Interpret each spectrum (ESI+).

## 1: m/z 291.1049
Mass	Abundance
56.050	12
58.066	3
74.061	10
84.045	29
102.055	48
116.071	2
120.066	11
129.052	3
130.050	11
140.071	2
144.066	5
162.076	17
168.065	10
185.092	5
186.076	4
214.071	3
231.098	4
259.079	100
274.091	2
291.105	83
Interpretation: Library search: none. No confident formula. Mass differences fit CH4O to 259.079. Low-mass fragments fit 168.065 C8H10NO3+, 162.076 C6H12NO4+, 130.050 C5H8NO3+, 120.066 C4H10NO3+, 102.055 C4H8NO2+, 84.045 C4H6NO+. Often a marker: 84.045 (glutamate or glutamine fragment); isomers are possible. Eluted at 1.2 min.

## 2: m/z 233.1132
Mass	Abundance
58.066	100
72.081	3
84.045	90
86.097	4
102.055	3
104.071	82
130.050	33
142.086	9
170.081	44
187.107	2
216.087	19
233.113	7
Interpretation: [M+H]+ of C9H16N2O5, probably gamma-Glutamyl-2-aminobutyric acid, CCC(NC(=O)CCC(N)C(=O)O)C(=O)O. Class: Carboxylic acids and derivatives. (p = 0.83). Eluted at 1.2 min.
Structure candidates for C9H16N2O5 [M+H]+, most likely first: gamma-Glutamyl-2-aminobutyric acid, CCC(NC(=O)CCC(N)C(=O)O)C(=O)O (83%); other (17%)
Assigned peaks: 58.066 = C3H8N+; 84.045 = C4H6NO+; 86.097 = C5H12N+; 104.071 = C4H10NO2+; 130.050 = C5H8NO3+; 142.086 = C7H12NO2+ (loss of C2H5NO3); 170.081 = C8H12NO3+ (loss of CH5NO2); 216.087 = C9H14NO5+ (loss of NH3); 233.113 = C9H17N2O5+ (precursor)

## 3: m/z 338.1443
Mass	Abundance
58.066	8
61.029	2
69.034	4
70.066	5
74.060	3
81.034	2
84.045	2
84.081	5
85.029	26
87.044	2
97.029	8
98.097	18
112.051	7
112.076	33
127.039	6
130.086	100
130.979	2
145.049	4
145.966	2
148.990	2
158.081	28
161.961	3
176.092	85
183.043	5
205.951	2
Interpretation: Ion C13H24NO9+, likely [M+H]+ of C13H23NO9; structure open. (p = 0.82). Eluted at 1.2 min.
Assigned peaks: 58.066 = C3H8N+; 69.034 = C4H5O+; 70.066 = C4H8N+; 84.081 = C5H10N+; 85.029 = C4H5O2+; 97.029 = C5H5O2+; 98.097 = C6H12N+; 112.076 = C6H10NO+; 127.039 = C6H7O3+; 130.086 = C6H12NO2+; 145.049 = C6H9O4+; 158.081 = C7H12NO3+; 176.092 = C7H14NO4+

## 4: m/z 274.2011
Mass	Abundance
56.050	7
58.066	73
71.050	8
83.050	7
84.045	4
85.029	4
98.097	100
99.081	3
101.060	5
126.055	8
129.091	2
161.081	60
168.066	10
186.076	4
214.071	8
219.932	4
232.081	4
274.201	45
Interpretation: Ion formula probably C14H28NO4+. (p = 0.73). Eluted at 1.2 min.
Assigned peaks: 56.050 = C3H6N+; 58.066 = C3H8N+; 71.050 = C4H7O+; 83.050 = C5H7O+; 85.029 = C4H5O2+; 98.097 = C6H12N+; 101.060 = C5H9O2+; 126.055 = C6H8NO2+; 161.081 = C7H13O4+; 274.201 = C14H28NO4+ (precursor)

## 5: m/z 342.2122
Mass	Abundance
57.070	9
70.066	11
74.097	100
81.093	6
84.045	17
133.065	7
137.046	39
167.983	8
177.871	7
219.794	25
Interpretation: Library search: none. No confident formula. Low-mass fragments fit 137.046 C5H5N4O+, 84.045 C4H6NO+, 70.066 C4H8N+. Often a marker: 84.045 (glutamate or glutamine fragment); isomers are possible. Eluted at 1.2 min.

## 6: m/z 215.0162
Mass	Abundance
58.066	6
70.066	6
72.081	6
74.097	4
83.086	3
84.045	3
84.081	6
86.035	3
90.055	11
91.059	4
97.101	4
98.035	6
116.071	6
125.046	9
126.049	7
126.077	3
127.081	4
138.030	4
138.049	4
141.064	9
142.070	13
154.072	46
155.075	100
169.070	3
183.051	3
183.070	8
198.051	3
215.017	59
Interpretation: Ion formula probably C6H8NaO7+. This spectrum alone may not be enough to confirm it. Much of the strong signal is not assigned to this ion. Eluted at 1.2 min.

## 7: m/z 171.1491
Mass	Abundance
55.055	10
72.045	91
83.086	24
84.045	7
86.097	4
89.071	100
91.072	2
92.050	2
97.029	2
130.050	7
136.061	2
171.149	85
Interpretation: Ion C9H19N2O+, likely [M+H]+ of C9H18N2O; structure open. (p = 0.89). Eluted at 1.2 min.
Structure candidates for C9H18N2O [M+H]+, most likely first: 3-Cyclohexyl-1,1-dimethylurea, CN(C)C(=O)NC1CCCCC1 (28%); other (72%)
Assigned peaks: 55.055 = C4H7+; 72.045 = C3H6NO+ (loss of C6H13N); 83.086 = C6H11+ (loss of C3H8N2O); 84.045 = C4H6NO+ (loss of C5H13N); 86.097 = C5H12N+ (loss of C4H7NO); 89.071 = C3H9N2O+ (loss of C6H10); 171.149 = C9H19N2O+ (precursor)

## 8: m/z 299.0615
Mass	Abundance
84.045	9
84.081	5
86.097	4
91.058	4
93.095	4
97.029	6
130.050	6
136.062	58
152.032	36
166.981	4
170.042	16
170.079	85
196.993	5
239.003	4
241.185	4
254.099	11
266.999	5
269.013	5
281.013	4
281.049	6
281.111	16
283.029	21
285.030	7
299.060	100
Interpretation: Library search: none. No confident formula. Low-mass fragments fit 136.062 C5H6N5+, 130.050 C5H8NO3+, 97.029 C5H5O2+, 84.081 C5H10N+, 84.045 C4H6NO+. Often a marker: 136.062 (protonated adenine); isomers are possible. Eluted at 1.3 min.

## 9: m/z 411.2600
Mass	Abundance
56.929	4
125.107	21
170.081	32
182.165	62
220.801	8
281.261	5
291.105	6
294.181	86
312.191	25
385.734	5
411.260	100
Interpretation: Ion formula probably C20H35N4O5+. (p = 0.85). Eluted at 1.3 min.
Assigned peaks: 125.107 = C7H13N2+; 170.081 = C8H12NO3+; 182.165 = C10H20N3+; 294.181 = C15H24N3O3+; 312.191 = C15H26N3O4+ (loss of C5H9NO); 411.260 = C20H35N4O5+ (precursor)

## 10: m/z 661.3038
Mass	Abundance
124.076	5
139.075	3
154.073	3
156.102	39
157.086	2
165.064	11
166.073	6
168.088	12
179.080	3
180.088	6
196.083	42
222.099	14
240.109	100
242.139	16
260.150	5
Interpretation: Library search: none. No confident formula. Low-mass fragments fit 168.088 C6H10N5O+, 166.073 C6H8N5O+, 156.102 C8H14NO2+, 124.076 C7H10NO+. Eluted at 1.3 min.

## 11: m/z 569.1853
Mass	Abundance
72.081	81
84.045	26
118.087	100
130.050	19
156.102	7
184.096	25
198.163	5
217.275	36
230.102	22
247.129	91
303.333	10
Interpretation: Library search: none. No confident formula. Low-mass fragments fit 156.102 C8H14NO2+, 130.050 C5H8NO3+, 118.087 C5H12NO2+, 84.045 C4H6NO+. Often a marker: 84.045 (glutamate or glutamine fragment); isomers are possible. Eluted at 1.3 min.

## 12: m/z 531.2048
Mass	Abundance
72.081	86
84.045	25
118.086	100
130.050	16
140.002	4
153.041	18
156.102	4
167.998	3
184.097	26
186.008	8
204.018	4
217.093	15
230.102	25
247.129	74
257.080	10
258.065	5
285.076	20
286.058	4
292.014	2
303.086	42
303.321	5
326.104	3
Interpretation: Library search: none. No confident formula. Low-mass fragments fit 130.050 C5H8NO3+, 118.086 C5H12NO2+, 84.045 C4H6NO+. Often a marker: 84.045 (glutamate or glutamine fragment); isomers are possible. Eluted at 1.3 min.

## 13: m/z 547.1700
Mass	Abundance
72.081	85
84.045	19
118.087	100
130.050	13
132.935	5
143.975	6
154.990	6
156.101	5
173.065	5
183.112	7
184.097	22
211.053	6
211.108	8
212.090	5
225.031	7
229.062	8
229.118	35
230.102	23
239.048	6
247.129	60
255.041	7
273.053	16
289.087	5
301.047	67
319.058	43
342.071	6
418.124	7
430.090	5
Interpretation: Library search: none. No confident formula. Low-mass fragments fit 130.050 C5H8NO3+, 118.087 C5H12NO2+, 84.045 C4H6NO+. Often a marker: 84.045 (glutamate or glutamine fragment); isomers are possible. Eluted at 1.3 min.

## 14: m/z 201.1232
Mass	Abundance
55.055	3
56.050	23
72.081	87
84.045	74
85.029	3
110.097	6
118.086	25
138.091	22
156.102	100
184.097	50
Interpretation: Tentatively 2-(4-aminobut-2-enoylamino)-3-methylbutanoic acid, CC(C)C(NC(=O)C=CCN)C(=O)O (C9H16N2O3, [M+H]+). Class: Carboxylic acids and derivatives. (p = 0.55). Eluted at 1.3 min.
Structure candidates for C9H16N2O3 [M+H]+, most likely first: 2-(4-aminobut-2-enoylamino)-3-methylbutanoic acid, CC(C)C(NC(=O)C=CCN)C(=O)O (55%); CC=C(N)C(=O)NC(C(=O)O)C(C)C (in silico) (6%); other (39%)
Assigned peaks: 56.050 = C3H6N+; 72.081 = C4H10N+; 84.045 = C4H6NO+; 110.097 = C7H12N+ (loss of C2H5NO3); 118.086 = C5H12NO2+ (loss of C4H5NO); 138.091 = C8H12NO+ (loss of CH5NO2); 156.102 = C8H14NO2+ (loss of CH3NO); 184.097 = C9H14NO3+ (loss of NH3)

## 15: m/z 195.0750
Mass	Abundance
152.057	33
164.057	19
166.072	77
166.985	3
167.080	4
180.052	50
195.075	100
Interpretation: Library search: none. No confident formula. Low-mass fragments fit 166.072 C6H8N5O+, 164.057 C6H6N5O+. Eluted at 1.4 min.

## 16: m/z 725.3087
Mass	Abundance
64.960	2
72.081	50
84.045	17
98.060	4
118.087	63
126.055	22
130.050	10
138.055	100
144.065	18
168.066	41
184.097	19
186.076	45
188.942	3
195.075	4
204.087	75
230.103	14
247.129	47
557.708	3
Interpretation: Ion formula probably C29H49N4O17+. (p = 0.80). Eluted at 1.4 min.
Assigned peaks: 72.081 = C4H10N+; 84.045 = C4H6NO+; 98.060 = C5H8NO+; 118.087 = C5H12NO2+; 126.055 = C6H8NO2+; 130.050 = C5H8NO3+; 138.055 = C7H8NO2+; 144.065 = C6H10NO3+; 168.066 = C8H10NO3+; 184.097 = C9H14NO3+; 186.076 = C8H12NO4+; 204.087 = C8H14NO5+; 230.103 = C10H16NO5+; 247.129 = C10H19N2O5+

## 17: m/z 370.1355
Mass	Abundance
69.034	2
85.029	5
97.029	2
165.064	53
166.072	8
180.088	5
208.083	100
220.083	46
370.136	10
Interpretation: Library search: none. Formula candidates: C14H20N5O7+ (score 0.74, explains 83%). If right, neutral C14H19N5O7, [M+H]+. Under C14H20N5O7+: fragment formulas: 220.083 C9H10N5O2+, 85.029 C4H5O2+. Mass differences fit C6H10O5 to 208.083. Eluted at 1.4 min.

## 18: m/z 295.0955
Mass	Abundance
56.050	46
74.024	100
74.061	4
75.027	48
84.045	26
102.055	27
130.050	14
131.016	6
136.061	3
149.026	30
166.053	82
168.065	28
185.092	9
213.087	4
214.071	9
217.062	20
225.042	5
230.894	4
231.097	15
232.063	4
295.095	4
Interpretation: Tentatively gamma-Glutamyl-methionine sulfoxide, C[S+]([O-])CCC(NC(=O)CCC(N)C(=O)O)C(=O)O (C10H18N2O6S, [M+H]+). Class: Carboxylic acids and derivatives. (p = 0.55). Eluted at 1.5 min.
Structure candidates for C10H18N2O6S [M+H]+, most likely first: gamma-Glutamyl-methionine sulfoxide, C[S+]([O-])CCC(NC(=O)CCC(N)C(=O)O)C(=O)O (55%); C[S+]([O-])CCC(NC(=O)C(N)CCC(=O)O)C(=O)O (4%); other (41%)
Assigned peaks: 56.050 = C3H6N+; 74.024 = C2H4NO2+; 74.061 = C3H8NO+; 84.045 = C4H6NO+; 102.055 = C4H8NO2+; 130.050 = C5H8NO3+; 131.016 = C5H7O2S+; 149.026 = C5H9O3S+; 166.053 = C5H12NO3S+; 168.065 = C8H10NO3+; 185.092 = C8H13N2O3+; 214.071 = C9H12NO5+ (loss of CH7NOS); 225.042 = C7H13O6S+ (loss of C3H6N2); 231.097 = C9H15N2O5+ (loss of CH4OS); 232.063 = C9H14NO4S+ (loss of CH5NO2); 295.095 = C10H19N2O6S+ (precursor)

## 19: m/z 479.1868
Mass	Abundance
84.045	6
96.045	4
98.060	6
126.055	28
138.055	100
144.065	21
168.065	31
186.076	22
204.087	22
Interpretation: Likely (NAG)(NAM)-None, CC(=O)NC1C(OC2C(CO)OC(O)C(NC(C)=O)C2OC(C)C(=O)O)OC(CO)C(O)C1O or a close isomer (C19H32N2O13, [M+H-H2O]+). Class: Organooxygen compounds. (p = 0.82). Eluted at 1.5 min.
Structure candidates, most likely first: (NAG)(NAM)-None, CC(=O)NC1C(OC2C(CO)OC(O)C(NC(C)=O)C2OC(C)C(=O)O)OC(CO)C(O)C1O as [M+H-H2O]+ (48%); (NAG)(anNAM)-None, CC(=O)NC1C(OC2C3COC(O3)C(NC(C)=O)C2OC(C)C(=O)O)OC(CO)C(O)C1O as [M+H]+ (7%); beta-MurNAc-(1->4)-GlcpNAc, CC(=O)NC1C(O)OC(CO)C(OC2OC(CO)C(O)C(OC(C)C(=O)O)C2NC(C)=O)C1O as [M+H-H2O]+ (7%); CC(=O)NC1C(OC(=O)C(C)OC2C(O)C(CO)OC(O)C2NC(C)=O)OC(CO)C(O)C1O as [M+H-H2O]+ (3%); other (35%)
Assigned peaks: 84.045 = C4H6NO+; 96.045 = C5H6NO+; 98.060 = C5H8NO+; 126.055 = C6H8NO2+; 138.055 = C7H8NO2+; 144.065 = C6H10NO3+; 168.065 = C8H10NO3+; 186.076 = C8H12NO4+; 204.087 = C8H14NO5+

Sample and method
Source: Synechococcus elongatus
Instrument: Q Exactive HF
Preparation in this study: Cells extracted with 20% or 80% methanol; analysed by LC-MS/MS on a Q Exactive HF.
Extract: 20% methanol
Genotype: wild type
Strain: PCC 7942
Dataset: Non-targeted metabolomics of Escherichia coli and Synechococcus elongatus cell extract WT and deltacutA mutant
